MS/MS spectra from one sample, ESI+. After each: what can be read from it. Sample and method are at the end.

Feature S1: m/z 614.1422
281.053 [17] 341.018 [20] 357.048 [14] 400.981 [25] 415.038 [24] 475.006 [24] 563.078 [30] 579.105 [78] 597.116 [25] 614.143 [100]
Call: Neutral losses: NH3 to 597.116, H2O + NH3 to 579.105. Retention time: 4.2 min.

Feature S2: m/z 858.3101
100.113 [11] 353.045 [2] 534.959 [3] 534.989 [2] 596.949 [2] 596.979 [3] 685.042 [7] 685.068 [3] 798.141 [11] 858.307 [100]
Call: By mass alone: 100.113 C6H14N+. Retention time: 5.5 min.

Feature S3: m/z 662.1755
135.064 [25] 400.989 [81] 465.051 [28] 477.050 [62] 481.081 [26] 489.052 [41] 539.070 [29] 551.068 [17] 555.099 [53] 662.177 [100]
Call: Tentative formulas, best first: C30H32NO16+, score 0.10. Retention time: 5.1 min.

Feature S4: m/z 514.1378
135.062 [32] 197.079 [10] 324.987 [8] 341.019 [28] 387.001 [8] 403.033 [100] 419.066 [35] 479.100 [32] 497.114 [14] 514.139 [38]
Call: Neutral losses: NH3 to 497.114, H2O + NH3 to 479.100. Retention time: 3.2 min.

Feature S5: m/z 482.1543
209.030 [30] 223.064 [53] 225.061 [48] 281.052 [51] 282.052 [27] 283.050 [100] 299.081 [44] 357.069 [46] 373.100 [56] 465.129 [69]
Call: Neutral losses: NH3 to 465.129. Retention time: 2.1 min.

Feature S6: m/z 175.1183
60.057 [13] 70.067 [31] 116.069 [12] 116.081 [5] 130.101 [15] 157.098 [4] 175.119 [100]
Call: The ion is C6H15N4O2+. A better scan would help confirm this. Retention time: 4.1 min.

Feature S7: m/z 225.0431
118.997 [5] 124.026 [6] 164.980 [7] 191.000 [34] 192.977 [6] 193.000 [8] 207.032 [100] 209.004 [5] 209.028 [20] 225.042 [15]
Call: Likely siloxane background ion. Confidence 0.95. Retention time: 3.9 min.

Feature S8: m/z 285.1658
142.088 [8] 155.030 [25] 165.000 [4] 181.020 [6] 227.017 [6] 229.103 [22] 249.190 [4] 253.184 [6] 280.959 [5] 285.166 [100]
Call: Neutral losses: HCl to 249.190, C4H8 to 229.103. Retention time: 4.1 min.

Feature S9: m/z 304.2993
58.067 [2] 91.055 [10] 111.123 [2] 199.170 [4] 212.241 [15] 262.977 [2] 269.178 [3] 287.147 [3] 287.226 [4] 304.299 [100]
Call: The ion is C21H38N+. Retention time: 1.1 min.

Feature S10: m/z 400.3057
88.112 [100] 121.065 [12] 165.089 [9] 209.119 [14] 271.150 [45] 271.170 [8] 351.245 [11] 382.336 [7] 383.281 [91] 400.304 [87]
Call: Tentative composition C22H42NO5+. Confidence 0.79. Retention time: 1.3 min.
Peak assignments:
  121.065: C8H9O+
  209.119: C12H17O3+ (C10H25NO2 lost)
  383.281: C22H39O5+ (NH3 lost)
  400.304: C22H42NO5+ (precursor)

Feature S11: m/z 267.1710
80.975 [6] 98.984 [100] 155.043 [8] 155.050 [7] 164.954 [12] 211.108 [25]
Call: Neutral losses: C4H8 to 211.108. Tentative formulas, best first: C12H28O4P+, score 0.26. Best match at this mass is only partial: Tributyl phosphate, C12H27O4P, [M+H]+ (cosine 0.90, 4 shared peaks). Retention time: 1.1 min.

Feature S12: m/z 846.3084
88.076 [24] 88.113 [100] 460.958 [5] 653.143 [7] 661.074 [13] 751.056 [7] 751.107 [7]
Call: By mass alone: 88.113 C5H14N+, 88.076 C4H10NO+. Retention time: 5.5 min.

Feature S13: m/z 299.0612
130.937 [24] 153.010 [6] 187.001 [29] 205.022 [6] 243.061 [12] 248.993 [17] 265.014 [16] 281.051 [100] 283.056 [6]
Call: Likely siloxane background ion. Confidence 0.95. Retention time: 4.4 min.

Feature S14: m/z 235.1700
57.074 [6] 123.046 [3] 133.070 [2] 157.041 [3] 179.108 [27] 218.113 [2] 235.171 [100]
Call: Neutral losses: C4H8 to 179.108. Tentative formulas, best first: C15H23O2+, score 0.27. Retention time: 2.6 min.

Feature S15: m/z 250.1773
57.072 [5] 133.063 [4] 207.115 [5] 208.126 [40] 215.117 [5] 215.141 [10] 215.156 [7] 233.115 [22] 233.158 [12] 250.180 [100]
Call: The ion is C13H25NNaO2+. Another ion of the same compound would help confirm this. Retention time: 0.6 min.

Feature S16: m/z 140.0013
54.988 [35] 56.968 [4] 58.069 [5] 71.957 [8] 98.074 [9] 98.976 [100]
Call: Likely inorganic or metal-containing ion. Confidence 0.80. Retention time: 2.2 min.

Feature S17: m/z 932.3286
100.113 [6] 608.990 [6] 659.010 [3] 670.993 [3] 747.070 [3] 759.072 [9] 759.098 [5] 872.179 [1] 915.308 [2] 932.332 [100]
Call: Neutral losses: NH3 to 915.308. By mass alone: 100.113 C6H14N+. Retention time: 6.2 min.

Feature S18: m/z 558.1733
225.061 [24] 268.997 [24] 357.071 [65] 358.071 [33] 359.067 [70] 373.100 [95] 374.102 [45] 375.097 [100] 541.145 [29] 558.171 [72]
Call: Neutral losses: NH3 to 541.145. Tentative formulas, best first: C27H32N3O6S2+, score 0.20; C23H32N3O11S+, score 0.15. Retention time: 2.9 min.

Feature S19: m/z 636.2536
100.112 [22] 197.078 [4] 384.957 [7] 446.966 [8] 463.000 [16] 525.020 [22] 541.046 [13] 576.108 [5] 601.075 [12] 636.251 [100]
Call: By mass alone: 100.112 C6H14N+. Retention time: 2.9 min.

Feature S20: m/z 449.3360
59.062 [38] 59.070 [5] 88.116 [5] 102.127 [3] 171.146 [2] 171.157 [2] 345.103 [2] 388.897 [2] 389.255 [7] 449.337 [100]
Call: By mass alone: 102.127 C6H16N+, 59.062 C2H7N2+. Tentative formulas, best first: C26H45N2O4+, score 0.09. Retention time: 2.6 min.

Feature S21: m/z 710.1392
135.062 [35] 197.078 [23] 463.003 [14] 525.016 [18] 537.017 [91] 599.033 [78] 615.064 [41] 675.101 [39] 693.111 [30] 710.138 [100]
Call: Neutral losses: NH3 to 693.111, H2O + NH3 to 675.101. Retention time: 4.3 min.

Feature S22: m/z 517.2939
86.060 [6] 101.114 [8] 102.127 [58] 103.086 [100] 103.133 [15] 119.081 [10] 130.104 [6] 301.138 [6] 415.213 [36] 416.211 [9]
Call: By mass alone: 103.086 C4H11N2O+, 102.127 C6H16N+, 86.060 C4H8NO+. Retention time: 0.7 min.

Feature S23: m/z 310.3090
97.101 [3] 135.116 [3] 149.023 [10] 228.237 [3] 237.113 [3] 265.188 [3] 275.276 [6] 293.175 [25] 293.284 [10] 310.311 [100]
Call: Tentative composition C20H40NO+. A better scan would help confirm this. Retention time: 3.7 min.

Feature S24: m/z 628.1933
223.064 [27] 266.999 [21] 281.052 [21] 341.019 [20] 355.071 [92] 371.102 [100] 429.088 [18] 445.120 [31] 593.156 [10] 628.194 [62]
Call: Unknown. Retention time: 3.8 min.

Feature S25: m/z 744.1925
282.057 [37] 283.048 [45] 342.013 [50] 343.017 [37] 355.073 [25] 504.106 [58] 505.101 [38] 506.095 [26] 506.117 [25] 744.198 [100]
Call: Tentative formulas, best first: C38H34NO15+, score 0.15. Retention time: 5.5 min.

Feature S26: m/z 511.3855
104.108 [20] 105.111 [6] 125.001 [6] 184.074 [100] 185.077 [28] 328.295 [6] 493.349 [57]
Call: Likely formula C25H52NO6P ([M+NH4]+, ion C25H56N2O6P+). Class: Glycerophospholipids. Confidence 0.75. Retention time: 2.1 min.
Peak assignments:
  104.108: C5H14NO+
  125.001: C2H6O4P+

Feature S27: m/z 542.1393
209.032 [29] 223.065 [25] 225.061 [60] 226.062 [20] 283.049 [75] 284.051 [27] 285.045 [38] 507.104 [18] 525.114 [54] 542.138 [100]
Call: Neutral losses: NH3 to 525.114, H2O + NH3 to 507.104. Tentative formulas, best first: C25H24N3O11+, score 0.23; C29H24N3O6S+, score 0.10. Retention time: 4.4 min.

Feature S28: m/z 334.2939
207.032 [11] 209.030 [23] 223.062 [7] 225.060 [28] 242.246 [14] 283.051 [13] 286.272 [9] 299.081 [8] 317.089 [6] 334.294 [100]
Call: Tentative composition C18H40NO4+. Another ion of the same compound would help confirm this. Retention time: 0.8 min.

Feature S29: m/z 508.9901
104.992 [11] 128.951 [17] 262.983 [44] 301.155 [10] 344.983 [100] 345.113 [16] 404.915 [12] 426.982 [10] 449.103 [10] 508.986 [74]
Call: Likely inorganic or metal-containing ion. Confidence 0.80. Retention time: 0.5 min.

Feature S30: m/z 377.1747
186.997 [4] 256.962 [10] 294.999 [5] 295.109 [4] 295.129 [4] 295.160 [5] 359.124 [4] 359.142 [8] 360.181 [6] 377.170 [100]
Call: No confident match or formula. Retention time: 0.4 min.

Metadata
Study design: Aedes albopictus were reared under short-day (diapause-inducing) or long-day (diapause-averting) photoperiod. Eggs were snap-frozen 11 days after oviposition. The study compares metabolomic and lipidomic profiles of diapausing and non-diapausing eggs.
Material: lipid standards
Method: QTOF positive mode
Run type: standard
Dataset: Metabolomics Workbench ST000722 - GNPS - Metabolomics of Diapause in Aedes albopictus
Keywords: Metabolomics Workbench, ST000722, MS analysis
